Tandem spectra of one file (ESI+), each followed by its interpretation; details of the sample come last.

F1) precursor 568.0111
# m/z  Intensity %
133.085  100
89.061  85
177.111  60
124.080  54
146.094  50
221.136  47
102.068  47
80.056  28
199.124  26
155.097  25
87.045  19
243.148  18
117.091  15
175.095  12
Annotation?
By mass alone: 89.061 C4H9O2+, 87.045 C4H7O2+. Possible markers: 89.061 (polyethylene glycol unit). RT = 4.3 min

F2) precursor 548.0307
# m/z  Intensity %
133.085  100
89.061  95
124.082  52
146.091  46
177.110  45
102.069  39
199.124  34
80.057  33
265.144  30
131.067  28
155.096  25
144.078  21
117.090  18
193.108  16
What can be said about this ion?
By mass alone: 146.091 C5H12N3O2+. RT = 4.3 min

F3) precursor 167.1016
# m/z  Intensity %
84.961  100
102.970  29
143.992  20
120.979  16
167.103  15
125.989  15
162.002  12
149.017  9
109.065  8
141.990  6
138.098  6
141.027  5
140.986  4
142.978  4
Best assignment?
Reads as inorganic or metal-containing ion. Estimated probability 0.80. RT = 2.5 min

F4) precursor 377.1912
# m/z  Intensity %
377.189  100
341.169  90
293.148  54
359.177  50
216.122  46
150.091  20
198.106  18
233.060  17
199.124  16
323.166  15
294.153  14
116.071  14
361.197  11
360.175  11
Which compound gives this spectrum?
Precursor loses 2 H2O to 341.169. By mass alone: 116.071 C5H10NO2+. RT = 0.6 min

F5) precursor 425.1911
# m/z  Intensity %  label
389.170  100  C21H21N6O2+
425.196  74  C21H25N6O4+ precursor
407.182  61  C21H23N6O3+
264.124  49
341.145  35
390.179  29
246.105  20
116.061  19
263.145  18
295.112  17  C11H15N6O4+
408.187  16
213.119  14
363.000  13
242.106  13
What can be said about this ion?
Ion formula probably C21H25N6O4+. A better scan would help confirm this. Estimated probability 0.83. RT = 2.2 min

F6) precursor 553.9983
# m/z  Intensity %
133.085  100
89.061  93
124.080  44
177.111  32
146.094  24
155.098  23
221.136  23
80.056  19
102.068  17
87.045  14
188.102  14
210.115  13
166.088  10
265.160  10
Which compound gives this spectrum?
By mass alone: 89.061 C4H9O2+, 87.045 C4H7O2+. Possible markers: 89.061 (polyethylene glycol unit). RT = 4.3 min

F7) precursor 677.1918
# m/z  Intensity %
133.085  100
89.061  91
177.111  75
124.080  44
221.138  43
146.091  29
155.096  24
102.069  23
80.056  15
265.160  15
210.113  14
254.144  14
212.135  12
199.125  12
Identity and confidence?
By mass alone: 146.091 C5H12N3O2+, 89.061 C4H9O2+. Possible markers: 89.061 (polyethylene glycol unit). RT = 4.3 min

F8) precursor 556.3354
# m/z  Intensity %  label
133.085  100
89.061  60
177.111  60
124.080  41
102.068  29
210.114  26  C11H16NO3+
155.099  23
221.138  19
80.057  15
146.093  14
87.045  13  C4H7O2+
190.115  10
239.150  9
168.106  9
Which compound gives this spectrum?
Ion formula probably C31H51KNO5+. Another ion of the same compound would help confirm this. Estimated probability 0.71. RT = 4.3 min

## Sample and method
Species: Homo sapiens
Acquired on: impact
Preparation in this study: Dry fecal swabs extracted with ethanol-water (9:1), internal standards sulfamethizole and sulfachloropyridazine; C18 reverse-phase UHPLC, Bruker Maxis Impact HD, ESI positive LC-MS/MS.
Sample metadata: extract: ethanol-water (9:1); time: day 12; method: C18 reverse phase, ESI positive, Maxis Impact HD; material: feces; clinical group: healthy
Data set: Malawi Legume Study
